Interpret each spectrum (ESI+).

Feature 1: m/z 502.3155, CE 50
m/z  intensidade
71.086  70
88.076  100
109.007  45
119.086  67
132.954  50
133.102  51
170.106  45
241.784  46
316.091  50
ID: Tentative composition C29H44NO6+. The spectrum may be mixed. Retention 0.8 min.
Peak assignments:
  71.086: C5H11+
  88.076: C4H10NO+
  119.086: C9H11+
  133.102: C10H13+

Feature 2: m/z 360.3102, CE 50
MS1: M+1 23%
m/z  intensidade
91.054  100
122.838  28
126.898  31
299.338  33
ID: Tentative composition C20H42NO4+. Retention 0.8 min.
Peak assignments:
  91.054: C7H7+

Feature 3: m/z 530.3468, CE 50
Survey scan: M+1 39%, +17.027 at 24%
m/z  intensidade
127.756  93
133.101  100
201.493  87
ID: Tentative composition C31H48NO6+. This scan alone may not settle the call. Much of the strong signal is not assigned to this ion. Retention 0.8 min.

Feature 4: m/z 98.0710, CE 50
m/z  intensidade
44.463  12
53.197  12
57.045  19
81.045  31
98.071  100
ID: Composition C4H8N3+; not identified further. The spectrum may be mixed. Retention 0.0 min.
Peak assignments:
  57.045: C2H5N2+
  81.045: C4H5N2+
  98.071: precursor

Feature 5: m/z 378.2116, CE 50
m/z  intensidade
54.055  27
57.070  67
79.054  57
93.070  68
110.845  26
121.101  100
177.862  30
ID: C17H32NO8+; most likely C17H28O8 as [M+NH4]+. No structure assigned. This scan alone may not settle the call. The spectrum may be mixed. Retention 0.8 min.
Peak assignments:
  57.070: C4H9+
  79.054: C6H7+
  93.070: C7H9+
  121.101: C9H13+

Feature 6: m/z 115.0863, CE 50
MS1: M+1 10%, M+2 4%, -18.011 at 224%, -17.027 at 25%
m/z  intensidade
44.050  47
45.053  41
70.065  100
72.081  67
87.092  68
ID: C5H11N2O+; most likely C5H10N2O as [M+H]+. No structure assigned. Retention 0.4 min.
Peak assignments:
  44.050: C2H6N+
  70.065: C4H8N+
  72.081: C4H10N+
  87.092: C4H11N2+

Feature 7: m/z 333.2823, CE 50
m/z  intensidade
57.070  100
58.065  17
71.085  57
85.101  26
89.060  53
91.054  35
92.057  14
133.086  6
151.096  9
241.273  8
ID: Composition C18H38NO4+; not identified further. The selected precursor is its M+1 isotope peak. The spectrum may be mixed. Retention 0.8 min.

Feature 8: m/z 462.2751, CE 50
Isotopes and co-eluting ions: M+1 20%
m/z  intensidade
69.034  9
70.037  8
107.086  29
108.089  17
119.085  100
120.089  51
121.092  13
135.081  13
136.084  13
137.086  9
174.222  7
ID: Tentative composition C26H38NO6+. The selected precursor is its M+2 isotope peak. Retention 0.8 min.

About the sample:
MS platform: Thermo Orbitrap Exploris 240
Run type: pooled QC
Run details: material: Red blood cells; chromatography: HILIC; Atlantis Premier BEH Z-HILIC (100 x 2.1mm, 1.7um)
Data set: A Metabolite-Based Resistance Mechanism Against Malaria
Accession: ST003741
